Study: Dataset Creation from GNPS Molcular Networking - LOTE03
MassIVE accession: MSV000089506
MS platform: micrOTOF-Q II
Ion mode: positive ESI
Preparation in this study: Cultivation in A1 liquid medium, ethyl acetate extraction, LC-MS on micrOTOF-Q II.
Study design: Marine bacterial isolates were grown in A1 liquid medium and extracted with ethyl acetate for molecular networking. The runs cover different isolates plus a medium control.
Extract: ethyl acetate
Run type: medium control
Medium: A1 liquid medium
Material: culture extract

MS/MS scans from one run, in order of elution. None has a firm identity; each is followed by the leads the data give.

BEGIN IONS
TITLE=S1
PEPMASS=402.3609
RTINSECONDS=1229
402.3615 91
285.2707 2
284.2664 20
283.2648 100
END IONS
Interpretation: [M]+ of C23H48NO4; probably 2-hexadecanoyloxyethyl-bis(2-hydroxyethyl)-methylazanium, CCCCCCCCCCCCCCCC(=O)OCC[N+](C)(CCO)CCO or a near isomer. (p = 0.70).
Chance of each structure: 2-hexadecanoyloxyethyl-bis(2-hydroxyethyl)-methylazanium, CCCCCCCCCCCCCCCC(=O)OCC[N+](C)(CCO)CCO as [M]+, p=0.70 | 2-[2-[2-(methylamino)ethoxy]ethoxy]ethyl hexadecanoate, CCCCCCCCCCCCCCCC(=O)OCCOCCOCCNC as [M+H]+, p=0.03 | none of these, p=0.27

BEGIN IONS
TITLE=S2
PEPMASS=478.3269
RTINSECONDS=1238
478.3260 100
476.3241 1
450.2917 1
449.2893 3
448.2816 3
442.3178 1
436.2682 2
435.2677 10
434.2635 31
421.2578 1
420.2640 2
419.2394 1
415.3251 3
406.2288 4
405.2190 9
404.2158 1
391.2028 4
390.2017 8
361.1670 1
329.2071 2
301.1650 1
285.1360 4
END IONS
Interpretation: Best ion formula, uncertain: C33H40N3+.

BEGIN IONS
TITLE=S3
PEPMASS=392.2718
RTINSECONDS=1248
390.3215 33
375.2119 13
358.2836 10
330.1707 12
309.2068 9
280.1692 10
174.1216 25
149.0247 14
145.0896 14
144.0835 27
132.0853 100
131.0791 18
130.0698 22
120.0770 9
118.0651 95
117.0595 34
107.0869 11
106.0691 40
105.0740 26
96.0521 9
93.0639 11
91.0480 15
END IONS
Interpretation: Low-mass fragments fit 118.0651 C8H8N+. Formula: undetermined. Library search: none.

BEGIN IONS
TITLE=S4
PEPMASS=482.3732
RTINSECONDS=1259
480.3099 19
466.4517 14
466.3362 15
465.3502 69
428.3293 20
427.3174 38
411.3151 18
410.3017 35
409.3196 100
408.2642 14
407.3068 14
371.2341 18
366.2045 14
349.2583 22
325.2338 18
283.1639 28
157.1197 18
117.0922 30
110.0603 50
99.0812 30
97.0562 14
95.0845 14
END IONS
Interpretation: Low-mass fragments fit 117.0922 C6H13O2+, 99.0812 C6H11O+. Formula: undetermined. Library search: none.

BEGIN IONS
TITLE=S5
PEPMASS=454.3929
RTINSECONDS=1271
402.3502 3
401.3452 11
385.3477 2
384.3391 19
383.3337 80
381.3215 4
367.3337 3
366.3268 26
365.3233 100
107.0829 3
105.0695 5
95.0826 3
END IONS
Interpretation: [M+NH4]+ of C27H48O4; a weak lead is 5beta-cholestane-3alpha,7alpha,12alpha,26-tetrol, CC(CO)CCCC(C)C1CCC2C3C(O)CC4CC(O)CCC4(C)C3CC(O)C12C or something close to it. Class: Steroids and steroid derivatives. (p = 0.58).
Chance of each structure for C27H48O4 [M+NH4]+: Cholestane-3,7,12,25-tetrol, CC(CCCC(C)(C)O)C1CCC2C3C(O)CC4CC(O)CCC4(C)C3CC(O)C12C, p=0.08 | 5beta-Cholestane-3alpha,7alpha,12alpha,23-tetrol, CC(C)CC(O)CC(C)C1CCC2C3C(O)CC4CC(O)CCC4(C)C3CC(O)C12C, p=0.05 | 5beta-cholestane-3alpha,7alpha,12alpha,24-tetrol, CC(C)C(O)CCC(C)C1CCC2C3C(O)CC4CC(O)CCC4(C)C3CC(O)C12C, p=0.04 | 5beta-cholestane-3alpha,7alpha,12alpha,26-tetrol, CC(CO)CCCC(C)C1CCC2C3C(O)CC4CC(O)CCC4(C)C3CC(O)C12C, p=0.03 | none of these, p=0.80

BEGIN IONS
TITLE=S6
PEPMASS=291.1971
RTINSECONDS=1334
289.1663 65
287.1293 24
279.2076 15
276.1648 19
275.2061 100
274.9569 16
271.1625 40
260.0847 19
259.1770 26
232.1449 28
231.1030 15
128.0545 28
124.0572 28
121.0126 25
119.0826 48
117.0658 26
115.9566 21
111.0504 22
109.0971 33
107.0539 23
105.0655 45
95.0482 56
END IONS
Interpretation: Best ion formula, uncertain: C18H27O3+. The call may need more than this one scan. Some main peaks are unassigned, so the spectrum may be mixed.

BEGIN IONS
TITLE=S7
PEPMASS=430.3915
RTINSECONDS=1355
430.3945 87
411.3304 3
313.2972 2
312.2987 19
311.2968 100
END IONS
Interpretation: Tentative formulas, best first: C25H52NO4+ 0.33. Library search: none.

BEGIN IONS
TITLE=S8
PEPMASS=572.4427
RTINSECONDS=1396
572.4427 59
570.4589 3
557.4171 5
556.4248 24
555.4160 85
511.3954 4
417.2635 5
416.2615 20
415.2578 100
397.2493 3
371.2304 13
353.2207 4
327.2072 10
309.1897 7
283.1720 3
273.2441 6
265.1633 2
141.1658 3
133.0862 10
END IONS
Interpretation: Formula: undetermined. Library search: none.

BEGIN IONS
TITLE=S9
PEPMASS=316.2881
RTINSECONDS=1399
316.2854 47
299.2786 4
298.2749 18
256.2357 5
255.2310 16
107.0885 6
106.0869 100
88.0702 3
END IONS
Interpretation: Mass differences fit H2O to 298.2749. [M+H]+ of C18H37NO3; probably N,N-bis(2-hydroxyethyl)tetradecanamide, CCCCCCCCCCCCCC(=O)N(CCO)CCO or a near isomer. (p = 0.74).
Chance of each structure for C18H37NO3 [M+H]+: N,N-bis(2-hydroxyethyl)tetradecanamide, CCCCCCCCCCCCCC(=O)N(CCO)CCO, p=0.74 | none of these, p=0.26

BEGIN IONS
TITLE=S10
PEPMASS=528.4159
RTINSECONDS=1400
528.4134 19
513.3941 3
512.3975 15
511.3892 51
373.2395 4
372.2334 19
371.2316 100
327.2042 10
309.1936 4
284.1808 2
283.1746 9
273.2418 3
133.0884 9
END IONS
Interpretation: Formula: undetermined. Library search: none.

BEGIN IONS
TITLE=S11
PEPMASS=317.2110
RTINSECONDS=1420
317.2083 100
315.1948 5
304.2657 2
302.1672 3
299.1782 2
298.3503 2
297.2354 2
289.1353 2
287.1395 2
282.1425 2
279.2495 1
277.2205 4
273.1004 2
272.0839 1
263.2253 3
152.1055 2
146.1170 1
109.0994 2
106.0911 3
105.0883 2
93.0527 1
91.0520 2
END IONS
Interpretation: Best ion formula, uncertain: C18H30NaO3+.

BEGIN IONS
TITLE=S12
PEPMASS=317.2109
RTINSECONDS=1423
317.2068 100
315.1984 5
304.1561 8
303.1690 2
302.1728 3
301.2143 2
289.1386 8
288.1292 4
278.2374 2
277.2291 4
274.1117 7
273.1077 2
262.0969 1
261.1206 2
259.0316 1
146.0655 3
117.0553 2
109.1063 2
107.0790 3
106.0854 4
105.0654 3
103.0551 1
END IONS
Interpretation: The ion is C18H30NaO3+. This ion alone may not settle the call.

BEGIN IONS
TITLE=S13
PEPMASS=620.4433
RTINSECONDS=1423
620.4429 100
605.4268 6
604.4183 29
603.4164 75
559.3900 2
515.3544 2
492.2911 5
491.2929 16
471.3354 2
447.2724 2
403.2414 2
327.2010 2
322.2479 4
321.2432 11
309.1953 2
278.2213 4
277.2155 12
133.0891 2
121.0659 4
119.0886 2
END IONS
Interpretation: Low-mass fragments fit 121.0659 C8H9O+. Formula: undetermined. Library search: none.

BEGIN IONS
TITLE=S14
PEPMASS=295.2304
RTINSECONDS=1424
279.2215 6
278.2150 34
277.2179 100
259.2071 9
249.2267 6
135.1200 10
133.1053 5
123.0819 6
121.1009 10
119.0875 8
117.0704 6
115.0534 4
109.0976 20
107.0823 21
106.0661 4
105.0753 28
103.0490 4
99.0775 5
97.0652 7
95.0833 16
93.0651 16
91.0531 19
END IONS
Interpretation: Mass differences fit H2O to 277.2179. The ion is C18H31O3+. Some main peaks are unassigned, so the spectrum may be mixed.

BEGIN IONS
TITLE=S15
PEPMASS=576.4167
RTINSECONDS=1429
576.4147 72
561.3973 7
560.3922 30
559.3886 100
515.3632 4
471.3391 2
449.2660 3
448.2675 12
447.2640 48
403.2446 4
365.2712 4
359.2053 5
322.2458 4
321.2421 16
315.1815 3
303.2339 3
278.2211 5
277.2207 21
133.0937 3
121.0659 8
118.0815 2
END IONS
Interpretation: Mass differences fit NH3 to 559.3886. Best ion formula, uncertain: C30H58NO9+. The call may need more than this one scan.

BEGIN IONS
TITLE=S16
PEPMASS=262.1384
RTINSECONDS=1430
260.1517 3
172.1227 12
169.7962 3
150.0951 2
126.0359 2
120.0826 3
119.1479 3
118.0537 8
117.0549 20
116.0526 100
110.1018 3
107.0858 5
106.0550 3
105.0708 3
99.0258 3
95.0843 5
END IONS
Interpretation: Tentative formulas, best first: C14H20N3S+ 0.09. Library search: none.

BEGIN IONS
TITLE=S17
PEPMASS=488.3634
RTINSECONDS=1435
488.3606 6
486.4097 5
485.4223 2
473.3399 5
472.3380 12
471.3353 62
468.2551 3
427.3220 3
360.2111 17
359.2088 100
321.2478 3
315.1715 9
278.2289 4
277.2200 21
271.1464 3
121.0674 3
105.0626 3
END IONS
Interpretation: Mass differences fit NH3 to 471.3353. Formula: undetermined. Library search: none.

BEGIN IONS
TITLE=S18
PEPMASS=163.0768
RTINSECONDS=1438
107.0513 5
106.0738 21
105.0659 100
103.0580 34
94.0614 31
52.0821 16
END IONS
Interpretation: Ion C10H11O2+, likely [M+H]+ of C10H10O2; structure open. Some main peaks are unassigned, so the spectrum may be mixed.

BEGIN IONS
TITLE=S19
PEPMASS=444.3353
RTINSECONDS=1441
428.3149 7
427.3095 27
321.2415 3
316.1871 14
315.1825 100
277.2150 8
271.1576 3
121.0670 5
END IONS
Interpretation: [M+NH4]+ of C24H42O6, probably CC(C)(C)CC(C)(C)c1ccc(OCCOCCOCCOCCOCCO)cc1. (p = 0.74).
Chance of each structure for C24H42O6 [M+NH4]+: CC(C)(C)CC(C)(C)c1ccc(OCCOCCOCCOCCOCCO)cc1, p=0.74 | none of these, p=0.26

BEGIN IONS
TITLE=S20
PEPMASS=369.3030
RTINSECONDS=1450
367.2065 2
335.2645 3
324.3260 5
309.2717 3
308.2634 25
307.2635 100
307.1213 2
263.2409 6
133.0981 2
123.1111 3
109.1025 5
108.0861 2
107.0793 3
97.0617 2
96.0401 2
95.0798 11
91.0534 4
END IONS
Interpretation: Low-mass fragments fit 109.1025 C8H13+. Tentative formulas, best first: C22H41O4+ 0.33. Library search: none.

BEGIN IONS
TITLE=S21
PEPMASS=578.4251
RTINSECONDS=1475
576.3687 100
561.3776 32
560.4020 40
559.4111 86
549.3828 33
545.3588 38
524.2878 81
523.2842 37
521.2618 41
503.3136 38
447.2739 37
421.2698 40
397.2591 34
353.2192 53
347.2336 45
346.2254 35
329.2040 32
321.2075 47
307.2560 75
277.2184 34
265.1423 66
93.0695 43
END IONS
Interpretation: Low-mass fragments fit 93.0695 C7H9+. Formula: undetermined. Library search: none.

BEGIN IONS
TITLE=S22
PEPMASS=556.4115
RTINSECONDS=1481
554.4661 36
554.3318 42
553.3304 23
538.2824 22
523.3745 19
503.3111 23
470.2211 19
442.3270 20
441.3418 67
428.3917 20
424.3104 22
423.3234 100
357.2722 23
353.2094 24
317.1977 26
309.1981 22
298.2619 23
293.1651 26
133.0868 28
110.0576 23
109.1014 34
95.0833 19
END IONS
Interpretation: Low-mass fragments fit 133.0868 C6H13O3+, 109.1014 C8H13+. Formula: undetermined. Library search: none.
